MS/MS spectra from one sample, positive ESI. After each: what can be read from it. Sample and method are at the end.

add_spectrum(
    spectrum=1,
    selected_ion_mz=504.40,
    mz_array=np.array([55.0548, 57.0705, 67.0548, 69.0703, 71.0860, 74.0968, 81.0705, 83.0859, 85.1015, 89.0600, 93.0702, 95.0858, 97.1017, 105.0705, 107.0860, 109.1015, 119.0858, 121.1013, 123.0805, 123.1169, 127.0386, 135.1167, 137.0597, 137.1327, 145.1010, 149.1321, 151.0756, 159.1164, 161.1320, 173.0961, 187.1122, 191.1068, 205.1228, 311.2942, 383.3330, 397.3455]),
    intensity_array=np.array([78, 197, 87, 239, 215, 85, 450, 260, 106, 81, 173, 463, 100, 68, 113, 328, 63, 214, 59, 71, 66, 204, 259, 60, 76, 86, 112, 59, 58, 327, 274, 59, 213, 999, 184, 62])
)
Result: By mass alone: 161.1320 C12H17+, 159.1164 C12H15+, 149.1321 C11H17+, 145.1010 C11H13+, 137.1327 C10H17+, 123.1169 C9H15+, 123.0805 C8H11O+, 119.0858 C9H11+, 109.1015 C8H13+, 107.0860 C8H11+, 105.0705 C8H9+, 97.1017 C7H13+, 95.0858 C7H11+, 93.0702 C7H9+, 89.0600 C4H9O2+, 85.1015 C6H13+, 83.0859 C6H11+, 81.0705 C6H9+, 74.0968 C4H12N+, 71.0860 C5H11+, 69.0703 C5H9+, 67.0548 C5H7+, 57.0705 C4H9+, 55.0548 C4H7+. Observed at 508 s.

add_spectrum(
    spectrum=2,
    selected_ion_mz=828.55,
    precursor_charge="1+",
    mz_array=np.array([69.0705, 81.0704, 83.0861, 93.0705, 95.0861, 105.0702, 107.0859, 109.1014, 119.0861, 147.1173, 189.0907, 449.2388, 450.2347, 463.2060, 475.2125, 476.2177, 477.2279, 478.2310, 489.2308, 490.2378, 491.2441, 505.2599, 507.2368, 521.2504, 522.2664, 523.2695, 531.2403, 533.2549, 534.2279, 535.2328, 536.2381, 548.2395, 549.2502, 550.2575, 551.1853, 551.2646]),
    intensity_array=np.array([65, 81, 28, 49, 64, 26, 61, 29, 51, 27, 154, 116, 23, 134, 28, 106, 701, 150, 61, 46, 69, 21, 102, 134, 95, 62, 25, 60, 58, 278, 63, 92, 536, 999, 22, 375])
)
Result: By mass alone: 119.0861 C9H11+, 107.0859 C8H11+, 95.0861 C7H11+, 81.0704 C6H9+, 69.0705 C5H9+. Observed at 520 s.

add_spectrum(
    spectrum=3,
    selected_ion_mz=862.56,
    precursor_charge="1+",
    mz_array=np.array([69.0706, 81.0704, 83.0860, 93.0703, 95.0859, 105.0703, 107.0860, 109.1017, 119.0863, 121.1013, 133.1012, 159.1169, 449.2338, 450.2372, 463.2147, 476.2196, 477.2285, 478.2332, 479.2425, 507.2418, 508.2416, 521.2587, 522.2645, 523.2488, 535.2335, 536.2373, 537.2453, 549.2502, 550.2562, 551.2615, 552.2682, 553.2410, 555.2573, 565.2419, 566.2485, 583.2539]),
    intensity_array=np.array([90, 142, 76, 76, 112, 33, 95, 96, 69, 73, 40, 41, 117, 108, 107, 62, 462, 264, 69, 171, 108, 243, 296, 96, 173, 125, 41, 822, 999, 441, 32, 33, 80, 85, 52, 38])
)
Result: By mass alone: 119.0863 C9H11+, 109.1017 C8H13+, 107.0860 C8H11+, 95.0859 C7H11+, 93.0703 C7H9+, 83.0860 C6H11+, 81.0704 C6H9+, 69.0706 C5H9+. Observed at 522 s.

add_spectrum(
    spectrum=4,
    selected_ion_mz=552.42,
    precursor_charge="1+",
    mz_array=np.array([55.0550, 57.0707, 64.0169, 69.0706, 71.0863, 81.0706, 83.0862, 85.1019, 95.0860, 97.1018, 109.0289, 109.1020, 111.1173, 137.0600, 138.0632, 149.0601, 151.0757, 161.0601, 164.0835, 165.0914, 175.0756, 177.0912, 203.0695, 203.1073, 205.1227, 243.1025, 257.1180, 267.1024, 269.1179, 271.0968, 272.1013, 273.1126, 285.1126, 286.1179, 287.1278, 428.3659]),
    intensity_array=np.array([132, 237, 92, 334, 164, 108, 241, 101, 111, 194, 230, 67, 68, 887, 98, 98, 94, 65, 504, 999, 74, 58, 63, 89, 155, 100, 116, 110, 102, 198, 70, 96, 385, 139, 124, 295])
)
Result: By mass alone: 111.1173 C8H15+, 109.1020 C8H13+, 109.0289 C6H5O2+, 97.1018 C7H13+, 95.0860 C7H11+, 85.1019 C6H13+, 83.0862 C6H11+, 81.0706 C6H9+, 71.0863 C5H11+, 69.0706 C5H9+. Observed at 537 s.

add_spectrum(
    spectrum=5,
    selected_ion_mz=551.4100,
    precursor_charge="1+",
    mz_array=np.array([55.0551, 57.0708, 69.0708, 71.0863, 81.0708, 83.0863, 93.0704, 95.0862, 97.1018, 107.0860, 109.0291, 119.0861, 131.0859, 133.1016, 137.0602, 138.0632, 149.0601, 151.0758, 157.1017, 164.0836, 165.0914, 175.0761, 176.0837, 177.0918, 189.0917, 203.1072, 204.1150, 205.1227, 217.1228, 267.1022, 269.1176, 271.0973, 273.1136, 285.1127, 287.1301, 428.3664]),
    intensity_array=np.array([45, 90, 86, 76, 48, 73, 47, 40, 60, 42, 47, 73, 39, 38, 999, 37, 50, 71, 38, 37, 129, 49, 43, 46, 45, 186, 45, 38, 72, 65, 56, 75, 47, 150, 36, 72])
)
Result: By mass alone: 151.0758 C9H11O2+, 137.0602 C8H9O2+, 119.0861 C9H11+, 97.1018 C7H13+, 83.0863 C6H11+, 71.0863 C5H11+. Observed at 539 s.

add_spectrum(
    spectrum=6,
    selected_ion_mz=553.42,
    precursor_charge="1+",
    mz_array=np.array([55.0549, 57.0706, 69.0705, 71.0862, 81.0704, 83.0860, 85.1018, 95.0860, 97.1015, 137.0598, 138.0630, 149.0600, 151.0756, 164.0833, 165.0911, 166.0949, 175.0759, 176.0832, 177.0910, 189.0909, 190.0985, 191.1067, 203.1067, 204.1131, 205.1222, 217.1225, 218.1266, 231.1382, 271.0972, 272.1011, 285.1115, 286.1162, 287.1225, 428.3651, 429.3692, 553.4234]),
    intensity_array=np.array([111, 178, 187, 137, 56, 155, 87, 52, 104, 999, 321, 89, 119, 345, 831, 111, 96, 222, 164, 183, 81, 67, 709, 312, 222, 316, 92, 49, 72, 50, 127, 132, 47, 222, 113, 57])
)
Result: By mass alone: 97.1015 C7H13+, 95.0860 C7H11+, 85.1018 C6H13+, 83.0860 C6H11+, 81.0704 C6H9+, 71.0862 C5H11+, 69.0705 C5H9+, 57.0706 C4H9+, 55.0549 C4H7+. Observed at 553 s.

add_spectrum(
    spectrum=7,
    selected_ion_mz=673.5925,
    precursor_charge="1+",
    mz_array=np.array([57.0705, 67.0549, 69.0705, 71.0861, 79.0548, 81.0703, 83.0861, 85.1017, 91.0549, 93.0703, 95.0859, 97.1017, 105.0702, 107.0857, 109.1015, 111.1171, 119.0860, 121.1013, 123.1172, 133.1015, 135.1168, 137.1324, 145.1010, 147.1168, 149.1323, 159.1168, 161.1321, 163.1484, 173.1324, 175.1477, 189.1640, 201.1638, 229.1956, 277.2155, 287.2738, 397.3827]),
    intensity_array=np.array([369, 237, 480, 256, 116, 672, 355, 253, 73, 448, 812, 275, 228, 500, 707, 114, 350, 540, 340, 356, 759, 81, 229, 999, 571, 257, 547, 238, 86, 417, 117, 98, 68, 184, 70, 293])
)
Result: By mass alone: 173.1324 C13H17+, 163.1484 C12H19+, 161.1321 C12H17+, 159.1168 C12H15+, 149.1323 C11H17+, 147.1168 C11H15+, 145.1010 C11H13+, 137.1324 C10H17+, 123.1172 C9H15+, 119.0860 C9H11+, 111.1171 C8H15+, 109.1015 C8H13+, 107.0857 C8H11+, 105.0702 C8H9+, 97.1017 C7H13+, 95.0859 C7H11+, 93.0703 C7H9+, 91.0549 C7H7+, 85.1017 C6H13+, 83.0861 C6H11+, 81.0703 C6H9+, 79.0548 C6H7+, 71.0861 C5H11+, 69.0705 C5H9+, 67.0549 C5H7+, 57.0705 C4H9+. Observed at 581 s.

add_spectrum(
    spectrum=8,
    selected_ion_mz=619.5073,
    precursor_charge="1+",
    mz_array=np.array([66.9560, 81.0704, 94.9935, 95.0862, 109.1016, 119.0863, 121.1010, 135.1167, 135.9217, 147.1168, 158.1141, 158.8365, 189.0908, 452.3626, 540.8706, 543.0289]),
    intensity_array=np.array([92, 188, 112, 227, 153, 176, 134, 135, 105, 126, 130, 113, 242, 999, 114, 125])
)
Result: By mass alone: 147.1168 C11H15+, 119.0863 C9H11+, 109.1016 C8H13+, 95.0862 C7H11+, 81.0704 C6H9+. Observed at 647 s.

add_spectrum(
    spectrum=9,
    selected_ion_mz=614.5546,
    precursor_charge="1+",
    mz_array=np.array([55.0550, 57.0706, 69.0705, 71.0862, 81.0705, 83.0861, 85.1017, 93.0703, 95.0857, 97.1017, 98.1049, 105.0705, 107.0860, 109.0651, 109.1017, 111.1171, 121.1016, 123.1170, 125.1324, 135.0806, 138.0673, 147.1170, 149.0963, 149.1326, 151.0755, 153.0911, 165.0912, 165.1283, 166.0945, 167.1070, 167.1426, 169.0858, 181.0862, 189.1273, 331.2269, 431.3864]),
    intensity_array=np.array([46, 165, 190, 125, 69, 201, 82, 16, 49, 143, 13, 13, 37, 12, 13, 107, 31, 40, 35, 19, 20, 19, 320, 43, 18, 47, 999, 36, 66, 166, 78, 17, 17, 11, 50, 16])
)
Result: By mass alone: 149.0963 C10H13O+, 111.1171 C8H15+, 97.1017 C7H13+, 85.1017 C6H13+, 83.0861 C6H11+, 81.0705 C6H9+, 71.0862 C5H11+, 69.0705 C5H9+, 57.0706 C4H9+. Observed at 647 s.

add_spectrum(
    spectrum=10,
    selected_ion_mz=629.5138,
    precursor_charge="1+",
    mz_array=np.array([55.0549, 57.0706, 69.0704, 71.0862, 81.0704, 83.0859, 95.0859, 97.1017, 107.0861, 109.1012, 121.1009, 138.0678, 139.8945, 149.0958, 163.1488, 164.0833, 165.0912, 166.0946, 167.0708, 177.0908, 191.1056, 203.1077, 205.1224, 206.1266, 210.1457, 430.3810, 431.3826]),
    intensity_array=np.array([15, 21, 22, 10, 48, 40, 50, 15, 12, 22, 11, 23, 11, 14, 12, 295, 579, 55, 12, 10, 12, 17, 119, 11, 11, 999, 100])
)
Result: By mass alone: 95.0859 C7H11+. Observed at 647 s.

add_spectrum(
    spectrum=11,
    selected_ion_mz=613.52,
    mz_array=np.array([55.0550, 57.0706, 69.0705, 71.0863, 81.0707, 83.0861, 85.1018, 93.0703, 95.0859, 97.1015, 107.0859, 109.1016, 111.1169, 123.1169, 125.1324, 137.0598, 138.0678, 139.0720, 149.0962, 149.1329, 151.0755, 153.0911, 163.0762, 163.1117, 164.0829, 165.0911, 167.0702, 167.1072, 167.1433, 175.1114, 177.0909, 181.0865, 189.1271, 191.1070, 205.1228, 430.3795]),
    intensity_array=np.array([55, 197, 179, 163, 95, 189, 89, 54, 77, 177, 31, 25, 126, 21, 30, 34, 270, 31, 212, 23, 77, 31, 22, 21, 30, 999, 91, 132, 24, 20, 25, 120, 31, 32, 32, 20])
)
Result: By mass alone: 167.1072 C10H15O2+, 149.0962 C10H13O+, 111.1169 C8H15+, 97.1015 C7H13+, 95.0859 C7H11+, 93.0703 C7H9+, 85.1018 C6H13+, 83.0861 C6H11+, 71.0863 C5H11+, 69.0705 C5H9+, 57.0706 C4H9+, 55.0550 C4H7+. Observed at 647 s.

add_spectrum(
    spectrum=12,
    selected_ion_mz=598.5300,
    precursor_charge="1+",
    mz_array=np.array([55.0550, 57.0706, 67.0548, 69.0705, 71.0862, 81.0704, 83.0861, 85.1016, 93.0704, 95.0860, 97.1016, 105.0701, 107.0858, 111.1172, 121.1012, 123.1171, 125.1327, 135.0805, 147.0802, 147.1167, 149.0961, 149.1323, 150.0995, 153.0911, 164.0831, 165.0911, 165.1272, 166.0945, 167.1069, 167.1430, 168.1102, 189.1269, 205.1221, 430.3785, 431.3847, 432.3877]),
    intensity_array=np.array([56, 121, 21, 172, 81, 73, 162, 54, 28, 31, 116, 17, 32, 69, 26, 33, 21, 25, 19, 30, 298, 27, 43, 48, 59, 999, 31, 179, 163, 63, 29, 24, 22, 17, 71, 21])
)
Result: By mass alone: 167.1430 C11H19O+, 149.0961 C10H13O+, 111.1172 C8H15+, 97.1016 C7H13+, 85.1016 C6H13+, 83.0861 C6H11+, 81.0704 C6H9+, 71.0862 C5H11+, 69.0705 C5H9+, 57.0706 C4H9+, 55.0550 C4H7+. Observed at 649 s.

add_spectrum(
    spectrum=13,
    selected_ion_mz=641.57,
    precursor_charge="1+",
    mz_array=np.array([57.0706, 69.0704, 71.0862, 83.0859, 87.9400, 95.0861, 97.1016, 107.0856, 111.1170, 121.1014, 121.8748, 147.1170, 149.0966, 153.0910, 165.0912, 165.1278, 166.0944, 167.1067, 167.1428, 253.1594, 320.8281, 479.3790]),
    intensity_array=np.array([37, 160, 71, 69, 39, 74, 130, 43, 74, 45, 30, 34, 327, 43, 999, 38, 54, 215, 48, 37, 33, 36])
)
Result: By mass alone: 149.0966 C10H13O+, 111.1170 C8H15+, 97.1016 C7H13+, 95.0861 C7H11+, 83.0859 C6H11+, 71.0862 C5H11+, 69.0704 C5H9+. Observed at 649 s.

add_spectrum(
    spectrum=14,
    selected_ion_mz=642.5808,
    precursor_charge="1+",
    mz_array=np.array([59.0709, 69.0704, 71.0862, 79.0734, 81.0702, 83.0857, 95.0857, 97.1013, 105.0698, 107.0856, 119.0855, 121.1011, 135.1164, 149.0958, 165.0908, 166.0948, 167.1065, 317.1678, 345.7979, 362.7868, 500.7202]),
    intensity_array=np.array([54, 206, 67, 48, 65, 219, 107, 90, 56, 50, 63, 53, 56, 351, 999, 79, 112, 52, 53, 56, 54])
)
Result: By mass alone: 119.0855 C9H11+, 107.0856 C8H11+, 105.0698 C8H9+, 97.1013 C7H13+, 95.0857 C7H11+, 83.0857 C6H11+, 81.0702 C6H9+, 71.0862 C5H11+, 69.0704 C5H9+. Observed at 650 s.

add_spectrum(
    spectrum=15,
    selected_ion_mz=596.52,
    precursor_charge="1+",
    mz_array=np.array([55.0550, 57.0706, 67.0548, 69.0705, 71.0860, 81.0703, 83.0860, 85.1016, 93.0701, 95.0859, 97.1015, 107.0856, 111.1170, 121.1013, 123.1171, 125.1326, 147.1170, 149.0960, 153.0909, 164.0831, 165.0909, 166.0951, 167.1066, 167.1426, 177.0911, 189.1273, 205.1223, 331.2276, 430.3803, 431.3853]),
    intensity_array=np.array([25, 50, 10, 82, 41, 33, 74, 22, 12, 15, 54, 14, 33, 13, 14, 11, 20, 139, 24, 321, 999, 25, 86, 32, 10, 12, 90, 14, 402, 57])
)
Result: By mass alone: 97.1015 C7H13+, 83.0860 C6H11+, 69.0705 C5H9+. Observed at 650 s.

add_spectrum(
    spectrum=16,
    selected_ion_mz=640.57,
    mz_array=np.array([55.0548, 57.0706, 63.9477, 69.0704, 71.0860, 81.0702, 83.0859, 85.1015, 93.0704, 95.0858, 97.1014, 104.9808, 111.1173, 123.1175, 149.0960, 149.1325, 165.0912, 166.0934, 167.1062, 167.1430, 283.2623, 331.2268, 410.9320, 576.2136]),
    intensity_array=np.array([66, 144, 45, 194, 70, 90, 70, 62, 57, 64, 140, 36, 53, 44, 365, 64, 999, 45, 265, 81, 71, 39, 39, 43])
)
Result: By mass alone: 149.1325 C11H17+, 149.0960 C10H13O+, 111.1173 C8H15+, 97.1014 C7H13+, 95.0858 C7H11+, 93.0704 C7H9+, 85.1015 C6H13+, 83.0859 C6H11+, 81.0702 C6H9+, 71.0860 C5H11+, 69.0704 C5H9+, 57.0706 C4H9+, 55.0548 C4H7+. Observed at 650 s.

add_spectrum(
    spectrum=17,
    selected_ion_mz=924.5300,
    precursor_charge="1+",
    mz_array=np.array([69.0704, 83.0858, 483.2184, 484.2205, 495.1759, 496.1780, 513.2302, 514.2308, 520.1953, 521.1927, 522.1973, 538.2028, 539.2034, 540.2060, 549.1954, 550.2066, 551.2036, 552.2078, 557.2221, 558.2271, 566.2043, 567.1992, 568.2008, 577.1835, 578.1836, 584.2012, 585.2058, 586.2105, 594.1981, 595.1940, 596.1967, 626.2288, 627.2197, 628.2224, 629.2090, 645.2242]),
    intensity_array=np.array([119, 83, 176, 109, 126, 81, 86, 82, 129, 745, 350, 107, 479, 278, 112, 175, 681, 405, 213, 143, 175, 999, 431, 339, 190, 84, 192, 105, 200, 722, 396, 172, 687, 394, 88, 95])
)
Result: By mass alone: 83.0858 C6H11+, 69.0704 C5H9+. Observed at 654 s.

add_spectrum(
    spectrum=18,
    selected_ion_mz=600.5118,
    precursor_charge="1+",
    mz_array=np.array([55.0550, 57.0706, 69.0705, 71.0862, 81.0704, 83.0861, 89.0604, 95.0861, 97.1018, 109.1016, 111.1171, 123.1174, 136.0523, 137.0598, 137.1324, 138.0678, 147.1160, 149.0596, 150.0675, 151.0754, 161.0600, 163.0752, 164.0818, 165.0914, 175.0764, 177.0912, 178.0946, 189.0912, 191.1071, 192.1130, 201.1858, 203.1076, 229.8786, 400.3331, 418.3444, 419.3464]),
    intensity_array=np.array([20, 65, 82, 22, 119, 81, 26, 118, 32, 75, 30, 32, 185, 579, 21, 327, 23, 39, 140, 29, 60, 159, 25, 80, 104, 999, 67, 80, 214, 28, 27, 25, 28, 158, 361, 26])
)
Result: By mass alone: 109.1016 C8H13+, 95.0861 C7H11+, 83.0861 C6H11+, 81.0704 C6H9+, 69.0705 C5H9+, 57.0706 C4H9+. Observed at 658 s.

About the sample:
Sample origin: Euphorbiaceae
Acquired on: Q-Exactive Plus
Preparation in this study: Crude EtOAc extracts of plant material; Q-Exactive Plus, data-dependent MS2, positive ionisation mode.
Setting: New Caledonia
Extract: ethyl acetate
Method: Q-Exactive Plus, ddMS2, positive mode
Material: plant crude extract
Study: New Caledonian Euphorbiaceae part1
